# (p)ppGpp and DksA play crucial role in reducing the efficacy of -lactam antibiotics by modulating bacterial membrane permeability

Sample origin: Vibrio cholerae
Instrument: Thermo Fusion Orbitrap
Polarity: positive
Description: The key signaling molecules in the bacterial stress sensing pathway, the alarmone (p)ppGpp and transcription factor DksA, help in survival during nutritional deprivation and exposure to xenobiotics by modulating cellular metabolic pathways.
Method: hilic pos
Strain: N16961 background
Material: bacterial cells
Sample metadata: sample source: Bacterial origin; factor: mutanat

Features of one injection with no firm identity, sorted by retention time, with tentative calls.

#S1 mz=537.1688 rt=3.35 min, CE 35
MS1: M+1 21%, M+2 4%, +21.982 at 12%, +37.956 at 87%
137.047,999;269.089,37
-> Composition C20H25N8O10+; not identified further. Likely class: Purine nucleosides. Estimated probability 0.99.
Chance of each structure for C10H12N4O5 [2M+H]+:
Inosine, O=c1nc[nH]c2c1ncn2C1OC(CO)C(O)C1O: 30%
not listed: 70%
Assigned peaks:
137.047: C5H5N4O+

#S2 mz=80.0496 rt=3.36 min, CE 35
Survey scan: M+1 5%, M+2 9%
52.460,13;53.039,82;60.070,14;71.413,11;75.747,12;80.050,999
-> Composition C5H6N+; not identified further. This scan alone may not settle the call. Estimated probability 0.97.
Assigned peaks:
53.039: C4H5+
80.050: C5H6N+ precursor

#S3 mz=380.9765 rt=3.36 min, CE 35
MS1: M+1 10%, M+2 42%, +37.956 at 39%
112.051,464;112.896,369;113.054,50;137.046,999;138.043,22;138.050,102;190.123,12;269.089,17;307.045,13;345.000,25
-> No confident formula. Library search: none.

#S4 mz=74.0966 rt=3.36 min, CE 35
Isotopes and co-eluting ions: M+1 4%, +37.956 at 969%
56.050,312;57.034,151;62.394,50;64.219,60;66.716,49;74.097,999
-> Composition C4H12N+; not identified further.

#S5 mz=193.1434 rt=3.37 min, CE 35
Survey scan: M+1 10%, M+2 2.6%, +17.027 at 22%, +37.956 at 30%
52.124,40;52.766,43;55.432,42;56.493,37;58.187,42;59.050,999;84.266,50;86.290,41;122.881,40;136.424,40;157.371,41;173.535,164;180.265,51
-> Composition C9H21O4+; not identified further. This scan alone may not settle the call. Estimated probability 0.94.
Assigned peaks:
59.050: C3H7O+

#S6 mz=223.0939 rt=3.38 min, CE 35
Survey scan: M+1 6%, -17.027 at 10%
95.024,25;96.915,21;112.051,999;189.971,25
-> Ion formula probably C8H11N6O2+. Estimated probability 0.51.
Assigned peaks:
112.051: C4H6N3O+

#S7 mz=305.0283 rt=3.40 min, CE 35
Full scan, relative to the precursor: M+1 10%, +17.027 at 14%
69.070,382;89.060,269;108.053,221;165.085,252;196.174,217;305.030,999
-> Composition C10H10KN4O5+; not identified further. Another ion of the same compound would help confirm this.

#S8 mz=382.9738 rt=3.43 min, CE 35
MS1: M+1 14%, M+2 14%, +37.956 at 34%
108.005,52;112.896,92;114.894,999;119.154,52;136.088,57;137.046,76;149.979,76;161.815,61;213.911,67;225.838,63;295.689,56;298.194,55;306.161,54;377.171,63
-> No confident formula. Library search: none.
